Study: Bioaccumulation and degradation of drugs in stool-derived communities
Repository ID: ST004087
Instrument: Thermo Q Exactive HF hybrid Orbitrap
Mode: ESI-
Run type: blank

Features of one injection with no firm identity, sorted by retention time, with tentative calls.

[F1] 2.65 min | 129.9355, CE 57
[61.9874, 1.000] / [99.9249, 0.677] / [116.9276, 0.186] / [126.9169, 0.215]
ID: Reads as inorganic or metal-containing ion. Confidence 0.65. The spectrum may be mixed.

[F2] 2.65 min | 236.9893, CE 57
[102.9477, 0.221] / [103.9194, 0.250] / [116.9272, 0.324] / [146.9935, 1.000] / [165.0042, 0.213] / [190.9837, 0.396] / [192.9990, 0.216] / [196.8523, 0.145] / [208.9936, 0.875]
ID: Precursor loses CO to 208.9936, CO2 to 192.9990, CH2O2 to 190.9837.

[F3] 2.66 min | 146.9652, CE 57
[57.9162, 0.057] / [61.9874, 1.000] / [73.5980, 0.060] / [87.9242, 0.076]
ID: Reads as inorganic or metal-containing ion. This scan alone may not settle the call. Confidence 0.77.

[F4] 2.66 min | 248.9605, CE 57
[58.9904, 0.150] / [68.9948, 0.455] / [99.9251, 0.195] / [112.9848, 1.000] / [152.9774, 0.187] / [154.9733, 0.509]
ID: Reads as inorganic or metal-containing ion. Confidence 0.80.

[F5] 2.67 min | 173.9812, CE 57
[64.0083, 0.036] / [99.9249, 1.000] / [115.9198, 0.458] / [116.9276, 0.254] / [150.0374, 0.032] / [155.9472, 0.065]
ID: Reads as inorganic or metal-containing ion. Confidence 0.80. The spectrum may be mixed.

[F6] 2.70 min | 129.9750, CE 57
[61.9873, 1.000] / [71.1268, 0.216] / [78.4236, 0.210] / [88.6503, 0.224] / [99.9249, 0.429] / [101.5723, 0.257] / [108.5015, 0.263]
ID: Reads as inorganic or metal-containing ion. Confidence 0.80. The spectrum may be mixed.

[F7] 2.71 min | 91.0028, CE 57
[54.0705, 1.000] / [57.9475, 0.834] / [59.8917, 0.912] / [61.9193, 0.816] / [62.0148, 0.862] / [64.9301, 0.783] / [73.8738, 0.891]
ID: Reads as inorganic or metal-containing ion. Confidence 0.65.

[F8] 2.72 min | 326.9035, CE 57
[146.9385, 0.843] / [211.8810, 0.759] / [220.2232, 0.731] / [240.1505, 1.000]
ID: Reads as inorganic or metal-containing ion. This scan alone may not settle the call. Confidence 0.78.

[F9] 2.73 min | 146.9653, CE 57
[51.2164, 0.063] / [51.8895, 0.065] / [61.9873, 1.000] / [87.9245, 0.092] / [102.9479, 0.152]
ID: Reads as inorganic or metal-containing ion. This scan alone may not settle the call. Confidence 0.78.

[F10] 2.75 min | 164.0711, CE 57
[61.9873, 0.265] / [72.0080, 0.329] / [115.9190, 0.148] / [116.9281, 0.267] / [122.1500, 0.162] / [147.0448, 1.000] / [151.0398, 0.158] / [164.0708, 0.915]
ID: Ion formula C9H10NO2-; adduct and structure open.

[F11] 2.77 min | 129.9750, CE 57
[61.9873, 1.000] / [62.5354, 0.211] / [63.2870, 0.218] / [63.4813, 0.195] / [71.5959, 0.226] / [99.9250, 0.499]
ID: Reads as inorganic or metal-containing ion. Confidence 0.80. The spectrum may be mixed.

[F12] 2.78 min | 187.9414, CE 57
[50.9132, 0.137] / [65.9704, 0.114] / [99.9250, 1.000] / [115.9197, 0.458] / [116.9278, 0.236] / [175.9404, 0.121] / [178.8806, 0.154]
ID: Reads as inorganic or metal-containing ion. Confidence 0.80.

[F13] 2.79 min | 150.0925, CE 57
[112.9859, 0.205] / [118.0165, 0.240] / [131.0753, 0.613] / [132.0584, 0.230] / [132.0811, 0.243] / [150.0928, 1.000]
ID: Best ion formula, uncertain: C9H12NO-.

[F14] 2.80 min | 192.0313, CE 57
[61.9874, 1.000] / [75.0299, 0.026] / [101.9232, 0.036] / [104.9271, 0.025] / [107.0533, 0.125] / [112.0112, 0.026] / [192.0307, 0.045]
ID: Reads as inorganic or metal-containing ion. Confidence 0.80.

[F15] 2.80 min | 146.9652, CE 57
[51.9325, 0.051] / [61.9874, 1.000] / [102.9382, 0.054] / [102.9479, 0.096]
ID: Reads as inorganic or metal-containing ion. Confidence 0.65.

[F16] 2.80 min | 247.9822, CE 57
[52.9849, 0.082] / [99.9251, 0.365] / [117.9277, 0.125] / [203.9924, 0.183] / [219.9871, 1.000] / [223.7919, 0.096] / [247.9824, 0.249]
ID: Probably not a sample metabolite as such: iron adduct ion, FeCH10N3O8-. Confidence 0.52.
